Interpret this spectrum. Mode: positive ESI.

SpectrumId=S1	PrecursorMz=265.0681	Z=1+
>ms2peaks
98.9754 ... 0.083
144.9808 ... 0.120
153.9322 ... 0.093
158.9970 ... 0.110
163.0366 ... 0.574 = C7H8NaO3+
205.0837 ... 0.048
215.0313 ... 0.245
229.0472 ... 0.127
247.0577 ... 1.000 = C11H12NaO5+
265.0683 ... 0.919 = precursor
Likely formula C11H14O6 ([M+Na]+, ion C11H14NaO6+). (p = 0.73). Retention 131 s.
Structure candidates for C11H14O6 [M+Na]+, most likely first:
- COC(=O)C1=COC(O)C2C(C)=CC(O)C12O (0.18)
- COC(=O)C1=COC(O)C2C(CO)=CCC12O (in silico) (0.09)
- COC(=O)C1=COC(O)C2C1C=CC2(O)CO (0.09)
- COC(=O)C1=COC(O)=C2C(C)(O)CCC12O (0.05)
- not listed (0.59)

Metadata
Species: Stachytarpheta cayennensis
Acquired on: Q Exactive
Run details: extract: methanol-water (4:1); latitude and longitude as deposited: 21.63 N, 158.05 W; method: C18 reverse phase, positive mode, Q Exactive; material: plant
Study: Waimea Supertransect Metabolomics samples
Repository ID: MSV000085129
